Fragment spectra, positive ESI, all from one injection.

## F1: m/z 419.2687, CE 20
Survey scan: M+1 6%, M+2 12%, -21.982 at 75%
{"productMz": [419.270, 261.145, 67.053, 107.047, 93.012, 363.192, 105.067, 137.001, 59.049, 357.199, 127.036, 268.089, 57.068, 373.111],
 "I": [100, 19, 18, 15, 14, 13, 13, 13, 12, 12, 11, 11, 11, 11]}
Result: Small ions: 59.049 C3H7O+, 57.068 C4H9+. Retention 11.6 min.

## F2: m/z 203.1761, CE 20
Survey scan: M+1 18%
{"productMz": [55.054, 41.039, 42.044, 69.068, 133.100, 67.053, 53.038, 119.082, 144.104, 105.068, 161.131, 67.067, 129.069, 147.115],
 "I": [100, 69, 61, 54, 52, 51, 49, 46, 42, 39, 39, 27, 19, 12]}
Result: Ion formula probably C15H23+. A better scan would help confirm this. Retention 11.6 min.
Annotated peaks: 161.131 C12H17+ loss of C3H6; 147.115 C11H15+ loss of C4H8; 133.100 C10H13+ loss of C5H10; 105.068 C8H9+ loss of C7H14; 69.068 C5H9+ loss of C10H14; 67.053 C5H7+ loss of C10H16; 55.054 C4H7+ loss of C11H16; 53.038 C4H5+ loss of C11H18; 41.039 C3H5+ loss of C12H18

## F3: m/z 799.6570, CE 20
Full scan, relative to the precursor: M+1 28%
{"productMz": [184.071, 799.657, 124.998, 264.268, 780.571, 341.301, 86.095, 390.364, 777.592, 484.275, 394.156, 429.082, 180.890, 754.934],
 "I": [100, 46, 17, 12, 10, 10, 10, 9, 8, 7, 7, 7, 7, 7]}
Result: Ion formula probably C46H92N2O6P+. Retention 11.6 min.
Annotated peaks: 799.657 C46H92N2O6P+ (precursor); 341.301 C21H41O3+; 264.268 C18H34N+; 184.071 C5H15NO4P+; 86.095 C5H12N+

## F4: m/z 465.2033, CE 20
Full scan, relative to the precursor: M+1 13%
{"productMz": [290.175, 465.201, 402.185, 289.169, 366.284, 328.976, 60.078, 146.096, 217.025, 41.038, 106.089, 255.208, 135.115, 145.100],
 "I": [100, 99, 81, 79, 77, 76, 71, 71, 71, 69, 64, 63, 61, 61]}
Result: Neutral losses: C6H8O6 to 289.169. Small ions: 41.038 C3H5+. Retention 11.7 min.

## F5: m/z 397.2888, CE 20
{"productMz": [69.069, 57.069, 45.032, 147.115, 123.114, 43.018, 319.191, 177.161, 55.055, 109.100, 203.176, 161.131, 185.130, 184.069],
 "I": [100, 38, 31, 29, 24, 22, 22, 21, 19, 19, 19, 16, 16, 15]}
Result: Small ions: 69.069 C5H9+, 57.069 C4H9+, 55.055 C4H7+, 45.032 C2H5O+, 43.018 C2H3O+. The spectrum may be mixed. Retention 11.7 min.

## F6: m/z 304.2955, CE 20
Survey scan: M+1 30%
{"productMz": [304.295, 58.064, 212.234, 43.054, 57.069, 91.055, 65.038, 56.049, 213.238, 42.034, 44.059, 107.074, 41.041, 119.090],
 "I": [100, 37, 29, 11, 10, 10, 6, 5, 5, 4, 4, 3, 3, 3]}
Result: Tentatively Benzododecinium, CCCCCCCCCCCC[N+](C)(C)Cc1ccccc1 or a related isomer (C21H38N, [M]+). Class: Benzene and substituted derivatives. Retention 11.7 min.
Annotated peaks: 304.295 C21H38N+ (precursor); 212.234 C14H30N+ loss of C7H8; 91.055 C7H7+; 65.038 C5H5+; 58.064 C3H8N+; 57.069 C4H9+; 56.049 C3H6N+; 43.054 C3H7+; 42.034 C2H4N+
Possible structures for C21H38N [M]+ (probability): Benzododecinium, CCCCCCCCCCCC[N+](C)(C)Cc1ccccc1: 0.61; benzyl-(2-ethyldecyl)-dimethylazanium, CCCCCCCCC(CC)C[N+](C)(C)Cc1ccccc1: 0.05; benzyl-dimethyl-(2-methylundecyl)azanium, CCCCCCCCCC(C)C[N+](C)(C)Cc1ccccc1: 0.04; not listed: 0.30

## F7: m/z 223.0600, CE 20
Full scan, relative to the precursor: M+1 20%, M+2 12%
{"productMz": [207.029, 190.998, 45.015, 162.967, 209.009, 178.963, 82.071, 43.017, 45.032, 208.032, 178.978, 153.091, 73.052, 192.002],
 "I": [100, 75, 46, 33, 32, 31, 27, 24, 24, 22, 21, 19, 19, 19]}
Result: Small ions: 45.032 C2H5O+, 43.017 C2H3O+. Retention 11.7 min.

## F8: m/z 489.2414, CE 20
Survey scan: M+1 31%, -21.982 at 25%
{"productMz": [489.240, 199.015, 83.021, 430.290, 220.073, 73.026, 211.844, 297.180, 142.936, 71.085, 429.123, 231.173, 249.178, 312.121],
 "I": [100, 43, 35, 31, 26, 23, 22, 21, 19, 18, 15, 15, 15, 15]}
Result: Ion formula probably C25H38NaO8+. A better scan would help confirm this. Retention 11.7 min.

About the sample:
Organism: Homo sapiens
Instrument: Bruker TIMS tof MS
Run details: extract: FASP filtrate; material: urine; factor: Metabolite peak Area; chromatography: Reversed phase; Bruker Intensity Solo 1.8 C18-2 (2.1 × 100 mm 1.8 μm 90 Å); sample source: Urine
Project: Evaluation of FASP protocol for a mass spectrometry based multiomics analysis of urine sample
